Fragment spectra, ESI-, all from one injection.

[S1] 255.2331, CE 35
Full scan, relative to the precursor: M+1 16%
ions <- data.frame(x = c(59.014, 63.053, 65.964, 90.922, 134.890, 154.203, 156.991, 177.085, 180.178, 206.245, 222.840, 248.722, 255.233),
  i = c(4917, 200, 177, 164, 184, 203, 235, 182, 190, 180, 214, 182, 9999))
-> Ion C16H31O2-, likely [M-H]- of C16H32O2; structure open. Estimated probability 0.80. Elutes at 21.5 min.
Peak formulas, by exact mass: 255.233 C16H31O2- precursor | 59.014 C2H3O2-

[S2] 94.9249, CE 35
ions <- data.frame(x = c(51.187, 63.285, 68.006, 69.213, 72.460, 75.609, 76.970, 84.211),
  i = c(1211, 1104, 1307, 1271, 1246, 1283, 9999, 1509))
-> Likely inorganic or metal-containing ion. A better scan would help confirm this. Estimated probability 0.78. Elutes at 21.5 min.

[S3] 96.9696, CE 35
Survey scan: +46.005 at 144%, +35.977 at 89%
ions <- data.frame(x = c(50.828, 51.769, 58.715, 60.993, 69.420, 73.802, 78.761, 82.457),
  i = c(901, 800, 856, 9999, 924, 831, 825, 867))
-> Ion formula probably CH2ClO3-. A better scan would help confirm this. Estimated probability 0.88. Elutes at 21.5 min.
Peak formulas, by exact mass: 60.993 CHO3- (HCl lost)

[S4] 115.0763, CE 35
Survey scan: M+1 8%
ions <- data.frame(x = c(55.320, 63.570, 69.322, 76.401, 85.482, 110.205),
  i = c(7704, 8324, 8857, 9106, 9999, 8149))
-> Ion formula probably C6H11O2-. A better scan would help confirm this. Some main peaks are unassigned, so the spectrum may be mixed. Elutes at 21.6 min.

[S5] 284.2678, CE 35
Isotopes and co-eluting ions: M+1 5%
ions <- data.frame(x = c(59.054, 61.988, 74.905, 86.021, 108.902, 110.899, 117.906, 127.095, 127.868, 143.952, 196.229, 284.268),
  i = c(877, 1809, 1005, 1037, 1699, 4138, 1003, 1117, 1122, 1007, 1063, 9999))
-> Ion formula probably C18H35O2-. What was isolated is the M+1 isotope of that ion. Elutes at 21.6 min.

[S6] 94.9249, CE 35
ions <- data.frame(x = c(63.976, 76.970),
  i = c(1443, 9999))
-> Likely inorganic or metal-containing ion. A better scan would help confirm this. Estimated probability 0.78. Elutes at 21.6 min.

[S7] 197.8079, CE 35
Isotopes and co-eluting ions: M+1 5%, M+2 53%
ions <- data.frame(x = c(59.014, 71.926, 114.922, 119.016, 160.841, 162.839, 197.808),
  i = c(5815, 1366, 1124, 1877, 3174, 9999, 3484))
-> Likely inorganic or metal-containing ion. Estimated probability 0.80. Elutes at 21.6 min.

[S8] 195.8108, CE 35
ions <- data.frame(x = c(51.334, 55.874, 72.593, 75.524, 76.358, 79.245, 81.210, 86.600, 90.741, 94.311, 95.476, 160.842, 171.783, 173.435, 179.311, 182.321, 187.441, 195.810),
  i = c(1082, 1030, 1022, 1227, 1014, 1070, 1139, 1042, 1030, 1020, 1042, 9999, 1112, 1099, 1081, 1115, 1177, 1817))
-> Likely inorganic or metal-containing ion. A better scan would help confirm this. Estimated probability 0.78. Elutes at 21.6 min.

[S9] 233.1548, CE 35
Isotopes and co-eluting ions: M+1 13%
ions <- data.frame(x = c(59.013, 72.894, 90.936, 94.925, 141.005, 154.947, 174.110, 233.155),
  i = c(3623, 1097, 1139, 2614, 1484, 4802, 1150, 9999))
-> The ion is C15H21O2-. A better scan would help confirm this. Elutes at 21.6 min.

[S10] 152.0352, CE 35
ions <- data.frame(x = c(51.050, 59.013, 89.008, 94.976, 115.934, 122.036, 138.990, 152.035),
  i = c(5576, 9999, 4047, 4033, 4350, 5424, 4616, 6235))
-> Ion C7H6NO3-, likely [M-H]- of C7H7NO3; structure open. Some main peaks are unassigned, so the spectrum may be mixed. Elutes at 21.6 min.

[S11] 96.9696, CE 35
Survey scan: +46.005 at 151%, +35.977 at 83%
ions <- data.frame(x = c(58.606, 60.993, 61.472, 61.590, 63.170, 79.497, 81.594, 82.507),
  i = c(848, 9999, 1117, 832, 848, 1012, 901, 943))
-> Ion formula probably CH2ClO3-. A better scan would help confirm this. Estimated probability 0.88. Elutes at 21.6 min.
Peak formulas, by exact mass: 60.993 CHO3- (HCl lost)

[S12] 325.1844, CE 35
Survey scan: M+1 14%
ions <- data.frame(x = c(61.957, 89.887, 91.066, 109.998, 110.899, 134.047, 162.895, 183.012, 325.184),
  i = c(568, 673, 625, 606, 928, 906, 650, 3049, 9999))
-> The ion is C18H29O3S-. A better scan would help confirm this. Elutes at 21.6 min.

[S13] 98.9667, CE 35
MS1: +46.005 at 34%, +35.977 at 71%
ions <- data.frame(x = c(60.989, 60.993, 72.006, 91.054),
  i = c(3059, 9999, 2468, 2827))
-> Ion formula probably CH2ClO3-. What was isolated is the M+2 isotope of that ion. Estimated probability 0.61. Elutes at 21.6 min.

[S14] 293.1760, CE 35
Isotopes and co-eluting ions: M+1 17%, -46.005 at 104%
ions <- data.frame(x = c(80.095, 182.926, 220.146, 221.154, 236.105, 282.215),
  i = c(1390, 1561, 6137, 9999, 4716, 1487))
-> Ranked ion formulas (unconfirmed): C17H25O4- (68% of fragment height). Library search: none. Elutes at 21.6 min.

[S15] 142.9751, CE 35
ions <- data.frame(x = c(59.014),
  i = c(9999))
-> Ion formula probably C2H4ClO5-. Another ion of the same compound would help confirm this. Estimated probability 0.87. The spectrum may be mixed. Elutes at 21.6 min.

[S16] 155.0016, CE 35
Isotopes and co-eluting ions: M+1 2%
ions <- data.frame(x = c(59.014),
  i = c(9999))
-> Ion formula probably C3H7O5S-. This spectrum alone may not be enough to confirm it. Estimated probability 0.84. Elutes at 21.6 min.
Candidates for C3H8O5S [M-H]-, with the chance of each: LLQ, O=S(=O)(O)CC(O)CO (0.45) | 2,2-dihydroxypropane-1-sulfonic acid, CC(O)(O)CS(=O)(=O)O (0.03) | something else (0.52)
Peak formulas, by exact mass: 59.014 C2H3O2- (CH4O3S lost)

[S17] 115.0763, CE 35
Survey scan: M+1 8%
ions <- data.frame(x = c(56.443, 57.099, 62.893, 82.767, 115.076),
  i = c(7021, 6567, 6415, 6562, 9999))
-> Ion formula probably C6H11O2-. A better scan would help confirm this. Some main peaks are unassigned, so the spectrum may be mixed. Elutes at 21.6 min.

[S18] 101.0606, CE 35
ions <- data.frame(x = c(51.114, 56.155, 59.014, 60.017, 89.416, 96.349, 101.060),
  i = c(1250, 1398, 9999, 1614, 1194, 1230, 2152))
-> Ion C5H9O2-, likely [M-H]- of C5H10O2; structure open. Estimated probability 0.78. Elutes at 21.7 min.
Candidates for C5H10O2 [M-H]-, with the chance of each: Propyl acetate, CCCOC(C)=O (0.14) | Isopropyl acetate, CC(=O)OC(C)C (0.11) | something else (0.75)
Peak formulas, by exact mass: 101.060 C5H9O2- precursor | 59.014 C2H3O2- (C3H6 lost)

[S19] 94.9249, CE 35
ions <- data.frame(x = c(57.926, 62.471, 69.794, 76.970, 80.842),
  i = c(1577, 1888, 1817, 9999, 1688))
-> Likely inorganic or metal-containing ion. A better scan would help confirm this. Estimated probability 0.78. Elutes at 21.7 min.

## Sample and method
Species: Vibrio cholerae
Instrument: Thermo Fusion Orbitrap
Sample: material: bacterial cells; method: hilic neg; strain: N16961 background; sample source: Bacterial origin; factor: mutanat
Dataset: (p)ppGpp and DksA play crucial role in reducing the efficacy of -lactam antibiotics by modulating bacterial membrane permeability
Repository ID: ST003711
